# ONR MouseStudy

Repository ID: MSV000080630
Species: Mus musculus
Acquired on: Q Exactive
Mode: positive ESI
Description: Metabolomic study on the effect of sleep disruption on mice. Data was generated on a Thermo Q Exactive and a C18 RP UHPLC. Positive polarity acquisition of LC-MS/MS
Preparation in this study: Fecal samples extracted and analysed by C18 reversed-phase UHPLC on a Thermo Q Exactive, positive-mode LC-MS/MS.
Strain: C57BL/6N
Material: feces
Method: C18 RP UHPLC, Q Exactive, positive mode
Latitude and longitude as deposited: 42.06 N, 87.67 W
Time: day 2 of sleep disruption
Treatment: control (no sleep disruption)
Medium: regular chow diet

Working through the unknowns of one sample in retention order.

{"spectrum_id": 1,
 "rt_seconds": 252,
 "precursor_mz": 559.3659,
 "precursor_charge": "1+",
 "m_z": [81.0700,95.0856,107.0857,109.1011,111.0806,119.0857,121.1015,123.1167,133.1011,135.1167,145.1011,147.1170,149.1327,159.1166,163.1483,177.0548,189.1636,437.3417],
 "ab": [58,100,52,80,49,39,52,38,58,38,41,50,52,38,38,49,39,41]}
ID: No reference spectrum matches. Formula: undetermined. By mass alone: 163.1483 C12H19+, 159.1166 C12H15+, 149.1327 C11H17+, 147.1170 C11H15+, 145.1011 C11H13+, 135.1167 C10H15+, 133.1011 C10H13+, 123.1167 C9H15+, 121.1015 C9H13+, 119.0857 C9H11+, 109.1011 C8H13+, 107.0857 C8H11+, 95.0856 C7H11+, 81.0700 C6H9+.

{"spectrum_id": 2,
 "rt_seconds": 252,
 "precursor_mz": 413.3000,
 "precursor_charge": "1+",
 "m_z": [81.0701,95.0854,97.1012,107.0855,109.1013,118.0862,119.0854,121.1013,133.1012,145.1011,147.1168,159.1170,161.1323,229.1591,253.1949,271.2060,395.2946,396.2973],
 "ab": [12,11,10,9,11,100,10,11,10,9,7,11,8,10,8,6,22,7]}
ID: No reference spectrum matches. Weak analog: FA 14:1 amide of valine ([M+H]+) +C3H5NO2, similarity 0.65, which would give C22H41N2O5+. Tentative formulas, best first: C22H41N2O5+ (score 0.38, explains 88%). By mass alone: 161.1323 C12H17+, 159.1170 C12H15+, 147.1168 C11H15+, 145.1011 C11H13+, 133.1012 C10H13+, 121.1013 C9H13+, 119.0854 C9H11+, 118.0862 C5H12NO2+, 109.1013 C8H13+, 107.0855 C8H11+, 97.1012 C7H13+, 95.0854 C7H11+, 81.0701 C6H9+.

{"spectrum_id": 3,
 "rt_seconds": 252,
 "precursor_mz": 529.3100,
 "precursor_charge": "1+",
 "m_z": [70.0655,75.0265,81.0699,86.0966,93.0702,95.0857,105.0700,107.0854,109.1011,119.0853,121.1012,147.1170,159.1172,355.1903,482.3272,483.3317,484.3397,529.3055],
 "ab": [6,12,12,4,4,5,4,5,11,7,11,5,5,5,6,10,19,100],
 "assignment": ["C4H8N+","","C6H9+","C5H12N+","C7H9+","C7H11+","C8H9+","C8H11+","C8H13+","C9H11+","C9H13+","C11H15+","C12H15+","","","","","C22H41N8O7+ (precursor)"]}
ID: Tentative composition C22H41N8O7+. This spectrum alone may not be enough to confirm it.

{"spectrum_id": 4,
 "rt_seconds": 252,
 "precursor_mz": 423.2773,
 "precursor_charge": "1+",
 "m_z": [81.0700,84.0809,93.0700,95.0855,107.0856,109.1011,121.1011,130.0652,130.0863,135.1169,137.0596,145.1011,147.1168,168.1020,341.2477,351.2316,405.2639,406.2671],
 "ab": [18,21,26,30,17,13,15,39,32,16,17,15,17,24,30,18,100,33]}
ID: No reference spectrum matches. Formula: undetermined. By mass alone: 147.1168 C11H15+, 145.1011 C11H13+, 135.1169 C10H15+, 130.0652 C9H8N+, 121.1011 C9H13+, 109.1011 C8H13+, 107.0856 C8H11+, 95.0855 C7H11+, 93.0700 C7H9+, 84.0809 C5H10N+, 81.0700 C6H9+.

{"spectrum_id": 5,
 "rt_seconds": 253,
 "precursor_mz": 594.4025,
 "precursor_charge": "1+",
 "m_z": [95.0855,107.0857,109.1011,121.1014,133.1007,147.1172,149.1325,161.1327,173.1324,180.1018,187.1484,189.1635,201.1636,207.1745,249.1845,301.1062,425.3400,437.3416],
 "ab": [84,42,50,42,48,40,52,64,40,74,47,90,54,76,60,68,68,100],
 "assignment": ["C7H11+","C8H11+","C8H13+","C9H13+","C10H13+","C11H15+","C11H17+","C12H17+","C13H17+","C10H14NO2+","C14H19+","C14H21+","C15H21+","C14H23O+","C16H25O2+","C17H17O5+","C29H45O2+ (loss of C4H11NO6)","C30H45O2+ (loss of C3H11NO6)"]}
ID: Tentative composition C33H56NO8+. This scan alone may not settle the call.

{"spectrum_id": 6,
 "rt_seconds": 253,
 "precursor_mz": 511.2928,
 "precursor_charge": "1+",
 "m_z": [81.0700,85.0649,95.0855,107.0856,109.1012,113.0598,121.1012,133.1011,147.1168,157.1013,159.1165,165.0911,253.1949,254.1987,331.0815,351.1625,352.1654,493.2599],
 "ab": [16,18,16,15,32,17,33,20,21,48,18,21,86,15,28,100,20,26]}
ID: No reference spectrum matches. Formula: undetermined. By mass alone: 159.1165 C12H15+, 157.1013 C12H13+, 147.1168 C11H15+, 133.1011 C10H13+, 121.1012 C9H13+, 109.1012 C8H13+, 107.0856 C8H11+, 95.0855 C7H11+, 81.0700 C6H9+.

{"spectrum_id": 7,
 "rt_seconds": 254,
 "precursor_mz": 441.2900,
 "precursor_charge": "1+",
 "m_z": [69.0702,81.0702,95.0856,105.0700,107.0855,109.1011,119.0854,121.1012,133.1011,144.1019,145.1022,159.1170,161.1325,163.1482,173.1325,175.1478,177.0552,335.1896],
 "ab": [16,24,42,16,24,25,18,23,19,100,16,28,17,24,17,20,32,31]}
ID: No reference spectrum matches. Formula: undetermined. By mass alone: 173.1325 C13H17+, 163.1482 C12H19+, 161.1325 C12H17+, 159.1170 C12H15+, 145.1022 C11H13+, 133.1011 C10H13+, 121.1012 C9H13+, 119.0854 C9H11+, 109.1011 C8H13+, 107.0855 C8H11+, 105.0700 C8H9+, 95.0856 C7H11+, 81.0702 C6H9+, 69.0702 C5H9+.

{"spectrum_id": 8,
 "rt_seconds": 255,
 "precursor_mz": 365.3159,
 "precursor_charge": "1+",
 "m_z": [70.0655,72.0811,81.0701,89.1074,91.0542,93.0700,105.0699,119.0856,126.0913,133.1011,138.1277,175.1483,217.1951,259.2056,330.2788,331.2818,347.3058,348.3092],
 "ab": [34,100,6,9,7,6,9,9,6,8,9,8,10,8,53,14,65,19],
 "assignment": ["C4H8N+","C4H10N+","C6H9+","C4H13N2+","C7H7+","C7H9+","C8H9+","C9H11+","C7H12NO+","C10H13+","C9H16N+","C13H19+ (loss of C9H22N2O2)","C16H25+ (loss of C6H16N2O2)","","C22H36NO+ (loss of H2O + NH3)","","C22H39N2O+ (loss of H2O)",""]}
ID: Tentatively the lipid FA 18:3;O amide of putrescine (C22H40N2O2, [M+H]+).

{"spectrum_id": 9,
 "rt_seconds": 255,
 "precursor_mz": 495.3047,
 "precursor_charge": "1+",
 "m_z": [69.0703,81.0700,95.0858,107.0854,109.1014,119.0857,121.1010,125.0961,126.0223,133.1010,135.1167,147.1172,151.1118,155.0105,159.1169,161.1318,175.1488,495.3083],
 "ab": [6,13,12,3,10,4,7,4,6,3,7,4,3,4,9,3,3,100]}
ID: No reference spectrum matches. Tentative formulas, best first: C26H43N2O7+ (score 0.13, explains 96%). By mass alone: 159.1169 C12H15+, 147.1172 C11H15+, 135.1167 C10H15+, 133.1010 C10H13+, 121.1010 C9H13+, 119.0857 C9H11+, 109.1014 C8H13+, 107.0854 C8H11+, 95.0858 C7H11+, 81.0700 C6H9+, 69.0703 C5H9+.

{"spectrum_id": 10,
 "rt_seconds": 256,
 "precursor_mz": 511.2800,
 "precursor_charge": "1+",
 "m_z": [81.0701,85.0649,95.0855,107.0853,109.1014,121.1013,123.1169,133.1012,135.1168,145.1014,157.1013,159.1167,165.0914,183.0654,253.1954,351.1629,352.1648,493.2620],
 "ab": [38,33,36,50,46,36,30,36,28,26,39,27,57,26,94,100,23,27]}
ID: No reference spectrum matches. Formula: undetermined. By mass alone: 159.1167 C12H15+, 157.1013 C12H13+, 145.1014 C11H13+, 135.1168 C10H15+, 133.1012 C10H13+, 123.1169 C9H15+, 121.1013 C9H13+, 109.1014 C8H13+, 107.0853 C8H11+, 95.0855 C7H11+, 81.0701 C6H9+.

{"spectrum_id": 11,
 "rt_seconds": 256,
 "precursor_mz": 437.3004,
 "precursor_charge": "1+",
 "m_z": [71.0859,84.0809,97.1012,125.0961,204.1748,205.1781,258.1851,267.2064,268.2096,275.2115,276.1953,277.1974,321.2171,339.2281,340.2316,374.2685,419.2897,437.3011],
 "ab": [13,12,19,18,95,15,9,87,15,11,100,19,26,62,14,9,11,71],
 "assignment": ["C5H11+","C5H10N+","C7H13+","C8H13O+","C14H22N+","","C17H24NO+ (loss of C7H17NO4)","C15H27N2O2+ (loss of C9H14O3)","","C17H27N2O+ (loss of C7H14O4)","C17H26NO2+ (loss of C7H15NO3)","","C18H29N2O3+ (loss of C6H12O2)","C18H31N2O4+ (loss of C6H10O)","","C23H36NO3+ (loss of CH5NO2)","C24H39N2O4+ (loss of H2O)","C24H41N2O5+ (precursor)"]}
ID: Tentative composition C24H41N2O5+.

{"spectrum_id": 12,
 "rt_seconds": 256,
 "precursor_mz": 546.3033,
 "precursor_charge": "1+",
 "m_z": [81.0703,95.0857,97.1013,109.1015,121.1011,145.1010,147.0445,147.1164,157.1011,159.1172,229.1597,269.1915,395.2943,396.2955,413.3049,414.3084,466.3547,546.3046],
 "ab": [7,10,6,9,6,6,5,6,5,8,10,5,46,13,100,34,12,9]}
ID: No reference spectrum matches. Tentative formulas, best first: C28H45NNaO8+ (score 0.11, explains 92%). By mass alone: 159.1172 C12H15+, 147.1164 C11H15+, 145.1010 C11H13+, 121.1011 C9H13+, 109.1015 C8H13+, 97.1013 C7H13+, 95.0857 C7H11+, 81.0703 C6H9+.

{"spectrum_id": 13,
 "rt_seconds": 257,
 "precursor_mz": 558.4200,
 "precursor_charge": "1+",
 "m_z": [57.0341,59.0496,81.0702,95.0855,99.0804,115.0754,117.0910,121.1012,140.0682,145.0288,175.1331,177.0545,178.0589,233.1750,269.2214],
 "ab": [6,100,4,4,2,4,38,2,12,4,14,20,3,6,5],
 "assignment": ["C3H5O+","C3H7O+","","","","C6H11O2+","C6H13O2+","","","C9H5O2+","C9H19O3+","C10H9O3+","","C12H25O4+",""]}
ID: Likely PPG (9), CC(O)COC(C)COC(C)COC(C)COC(C)COC(C)COC(C)COC(C)COC(C)CO (C27H56O10, [M+NH4]+). Likely class: Organooxygen compounds.
Possible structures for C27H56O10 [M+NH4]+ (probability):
PPG (9), CC(O)COC(C)COC(C)COC(C)COC(C)COC(C)COC(C)COC(C)COC(C)CO: 0.86
something else: 0.14

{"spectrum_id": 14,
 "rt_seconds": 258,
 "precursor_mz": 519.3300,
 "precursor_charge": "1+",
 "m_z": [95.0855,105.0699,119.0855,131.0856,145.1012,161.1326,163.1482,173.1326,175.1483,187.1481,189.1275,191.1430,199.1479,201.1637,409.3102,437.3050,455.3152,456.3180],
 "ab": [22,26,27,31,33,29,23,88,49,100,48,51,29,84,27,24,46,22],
 "assignment": ["C7H11+","C8H9+","C9H11+","C10H11+","C11H13+","C12H17+","C12H19+","C13H17+","C13H19+","C14H19+","C13H17O+","C13H19O+","C15H19+","C15H21+","C28H41O2+ (loss of C2H6O5)","C29H41O3+ (loss of CH6O4)","C29H43O4+ (loss of CH2O2 + H2O)",""]}
ID: [M+H]+ of C30H46O7; probably CC1(C)CCC2(C(=O)O)CCC3(C)C(=CCC4C5(C)CC(O)C(O)C(C)(C(=O)O)C5CCC43C)C2C1O or a near isomer.

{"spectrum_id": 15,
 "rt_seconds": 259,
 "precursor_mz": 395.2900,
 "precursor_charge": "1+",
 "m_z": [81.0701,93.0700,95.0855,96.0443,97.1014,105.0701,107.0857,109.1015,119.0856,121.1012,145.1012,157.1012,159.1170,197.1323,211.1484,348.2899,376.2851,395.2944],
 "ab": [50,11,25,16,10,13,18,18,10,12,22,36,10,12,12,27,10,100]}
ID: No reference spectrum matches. Tentative formulas, best first: C22H39N2O4+ (score 0.58, explains 96%). If right, neutral C22H38N2O4, [M+H]+. Under C22H39N2O4+: fragment formulas: 211.1484 C16H19+, 197.1323 C15H17+, 159.1170 C12H15+, 157.1012 C12H13+, 145.1012 C11H13+, 121.1012 C9H13+, 119.0856 C9H11+, 109.1015 C8H13+, 107.0857 C8H11+, 105.0701 C8H9+, 97.1014 C7H13+, 96.0443 C5H6NO+, 95.0855 C7H11+, 93.0700 C7H9+, 81.0701 C6H9+.

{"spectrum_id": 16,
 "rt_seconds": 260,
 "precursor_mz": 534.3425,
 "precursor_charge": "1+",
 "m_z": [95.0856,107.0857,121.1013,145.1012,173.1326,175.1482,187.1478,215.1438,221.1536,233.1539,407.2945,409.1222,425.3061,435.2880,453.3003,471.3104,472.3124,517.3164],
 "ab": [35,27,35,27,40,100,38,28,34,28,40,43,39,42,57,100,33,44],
 "assignment": ["C7H11+","C8H11+","C9H13+","C11H13+","C13H17+","C13H19+","C14H19+","C15H19O+","C14H21O2+","C15H21O2+","C28H39O2+ (loss of C2H9NO5)","","C28H41O3+ (loss of C2H7NO4)","C29H39O3+ (loss of CH9NO4)","C29H41O4+ (loss of CH7NO3)","C29H43O5+ (loss of CH5NO2)","","C30H45O7+ (loss of NH3)"]}
ID: Ion C30H48NO7+, likely [M+NH4]+ of C30H44O7; structure open.

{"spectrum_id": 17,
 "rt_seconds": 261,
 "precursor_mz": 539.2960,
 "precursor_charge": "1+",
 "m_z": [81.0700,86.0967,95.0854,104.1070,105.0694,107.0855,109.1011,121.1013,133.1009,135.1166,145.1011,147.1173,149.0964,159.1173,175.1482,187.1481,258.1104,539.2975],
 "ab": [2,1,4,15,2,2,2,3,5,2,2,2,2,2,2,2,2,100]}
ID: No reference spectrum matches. Tentative formulas, best first: C27H43N2O9+ (score 0.10, explains 100%). By mass alone: 159.1173 C12H15+, 147.1173 C11H15+, 145.1011 C11H13+, 135.1166 C10H15+, 133.1009 C10H13+, 121.1013 C9H13+, 109.1011 C8H13+, 107.0855 C8H11+, 105.0694 C8H9+, 104.1070 C5H14NO+, 95.0854 C7H11+, 86.0967 C5H12N+, 81.0700 C6H9+.

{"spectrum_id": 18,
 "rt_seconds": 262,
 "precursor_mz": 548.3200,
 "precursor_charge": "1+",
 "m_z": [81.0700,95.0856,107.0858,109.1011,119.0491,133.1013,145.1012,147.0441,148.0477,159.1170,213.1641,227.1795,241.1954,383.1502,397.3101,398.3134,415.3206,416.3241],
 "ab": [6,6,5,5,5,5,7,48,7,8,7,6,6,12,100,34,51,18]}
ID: Ion C27H50NO8S+, likely [M+NH4]+ of C27H46O8S; structure open.

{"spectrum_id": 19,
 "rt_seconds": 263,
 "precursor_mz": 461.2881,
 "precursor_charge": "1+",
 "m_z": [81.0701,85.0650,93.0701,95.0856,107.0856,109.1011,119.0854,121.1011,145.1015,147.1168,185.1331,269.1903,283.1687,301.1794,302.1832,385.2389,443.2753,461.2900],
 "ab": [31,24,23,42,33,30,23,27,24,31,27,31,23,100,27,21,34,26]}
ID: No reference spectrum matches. Tentative formulas, best first: C25H42NaO6+ (score 0.10, explains 95%); C22H41N2O8+ (score 0.09, explains 96%). By mass alone: 147.1168 C11H15+, 145.1015 C11H13+, 121.1011 C9H13+, 119.0854 C9H11+, 109.1011 C8H13+, 107.0856 C8H11+, 95.0856 C7H11+, 93.0701 C7H9+, 81.0701 C6H9+.

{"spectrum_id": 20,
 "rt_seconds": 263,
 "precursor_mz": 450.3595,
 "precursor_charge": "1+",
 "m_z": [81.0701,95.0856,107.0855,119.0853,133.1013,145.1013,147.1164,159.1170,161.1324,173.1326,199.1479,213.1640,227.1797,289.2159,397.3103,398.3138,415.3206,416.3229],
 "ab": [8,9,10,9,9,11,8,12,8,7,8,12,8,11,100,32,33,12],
 "assignment": ["C6H9+","C7H11+","C8H11+","C9H11+","C10H13+","C11H13+","C11H15+","C12H15+","C12H17+","C13H17+","C15H19+","C16H21+","C17H23+","C19H29O2+ (loss of C8H19NO2)","C27H41O2+ (loss of 2 H2O + NH3)","","C27H43O3+ (loss of H2O + NH3)",""]}
ID: Ion C27H48NO4+, likely [M+NH4]+ of C27H44O4; structure open. Likely class: Steroids and steroid derivatives.
Possible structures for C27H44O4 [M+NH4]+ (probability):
3beta,7alpha-Dihydroxy-5-cholestenoate, CC(CCCC(C)C1CCC2C3C(O)C=C4CC(O)CCC4(C)C3CCC12C)C(=O)O: 0.17
CC(CCCC(C)C1CCC2C3=CCC4CC(O)CCC4(C)C3CC(O)C21C)C(=O)O (in silico): 0.03
something else: 0.80

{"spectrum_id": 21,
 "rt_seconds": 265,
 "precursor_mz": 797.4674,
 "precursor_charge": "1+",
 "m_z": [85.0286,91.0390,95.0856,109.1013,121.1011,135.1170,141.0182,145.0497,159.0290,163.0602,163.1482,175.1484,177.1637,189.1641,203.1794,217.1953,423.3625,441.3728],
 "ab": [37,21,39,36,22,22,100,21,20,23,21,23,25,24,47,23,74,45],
 "assignment": ["C4H5O2+","C3H7O3+","C7H11+","C8H13+","C9H13+","C10H15+","C6H5O4+","C6H9O4+","C6H7O5+","C6H11O5+","C12H19+","C13H19+","C13H21+","C14H21+","C15H23+","C16H25+","C30H47O+","C30H49O2+"]}
ID: Tentatively Soyasaponin III, CC1(C)CC(O)C2(C)CCC3(C)C(=CCC4C5(C)CCC(OC6OC(C(=O)O)C(O)C(O)C6OC6OC(CO)C(O)C(O)C6O)C(C)(CO)C5CCC43C)C2C1 or a related isomer (C42H68O14, [M+H]+).
Possible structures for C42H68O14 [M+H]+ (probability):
Soyasaponin III, CC1(C)CC(O)C2(C)CCC3(C)C(=CCC4C5(C)CCC(OC6OC(C(=O)O)C(O)C(O)C6OC6OC(CO)C(O)C(O)C6O)C(C)(CO)C5CCC43C)C2C1: 0.29
something else: 0.71

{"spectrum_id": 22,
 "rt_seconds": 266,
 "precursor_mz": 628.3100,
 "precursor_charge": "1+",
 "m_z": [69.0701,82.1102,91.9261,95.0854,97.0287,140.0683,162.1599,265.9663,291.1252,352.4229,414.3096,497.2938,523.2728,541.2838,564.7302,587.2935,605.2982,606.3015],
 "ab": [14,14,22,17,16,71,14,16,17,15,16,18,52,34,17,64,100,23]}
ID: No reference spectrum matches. Formula: undetermined. By mass alone: 162.1599 C7H20N3O+, 95.0854 C7H11+, 69.0701 C5H9+.

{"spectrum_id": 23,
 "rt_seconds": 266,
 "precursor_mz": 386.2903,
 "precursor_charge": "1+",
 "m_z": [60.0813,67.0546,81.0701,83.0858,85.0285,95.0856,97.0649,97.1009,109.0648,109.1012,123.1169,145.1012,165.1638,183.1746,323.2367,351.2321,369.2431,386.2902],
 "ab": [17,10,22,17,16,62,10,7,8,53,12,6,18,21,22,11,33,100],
 "assignment": ["C3H10N+","C5H7+","C6H9+","C6H11+","C4H5O2+","C7H11+","C6H9O+","C7H13+","C7H9O+","C8H13+","C9H15+","C11H13+","C12H21+","C12H23O+","","","","C21H40NO5+ (precursor)"]}
ID: Tentative composition C21H40NO5+.

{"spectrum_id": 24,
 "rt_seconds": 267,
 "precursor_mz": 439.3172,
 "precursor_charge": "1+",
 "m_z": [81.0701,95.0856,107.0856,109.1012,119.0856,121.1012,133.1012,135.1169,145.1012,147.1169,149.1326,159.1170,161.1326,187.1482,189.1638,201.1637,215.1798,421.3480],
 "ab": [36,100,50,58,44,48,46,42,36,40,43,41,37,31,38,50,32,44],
 "assignment": ["C6H9+","C7H11+","C8H11+","C8H13+","C9H11+","C9H13+","C10H13+","C10H15+","C11H13+","C11H15+","C11H17+","C12H15+","C12H17+","C14H19+","C14H21+","C15H21+","C16H23+",""]}
ID: Tentative composition C29H43O3+. This scan alone may not settle the call.

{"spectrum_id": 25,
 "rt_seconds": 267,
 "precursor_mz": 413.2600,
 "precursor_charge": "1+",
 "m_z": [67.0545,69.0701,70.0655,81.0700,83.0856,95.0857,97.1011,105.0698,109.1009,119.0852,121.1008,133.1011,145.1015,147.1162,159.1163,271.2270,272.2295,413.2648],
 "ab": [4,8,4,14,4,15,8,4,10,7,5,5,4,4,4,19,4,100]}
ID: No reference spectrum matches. Formula: undetermined. By mass alone: 145.1015 C11H13+, 133.1011 C10H13+, 121.1008 C9H13+, 119.0852 C9H11+, 109.1009 C8H13+, 105.0698 C8H9+, 97.1011 C7H13+, 95.0857 C7H11+, 83.0856 C6H11+, 81.0700 C6H9+, 70.0655 C4H8N+, 69.0701 C5H9+, 67.0545 C5H7+.
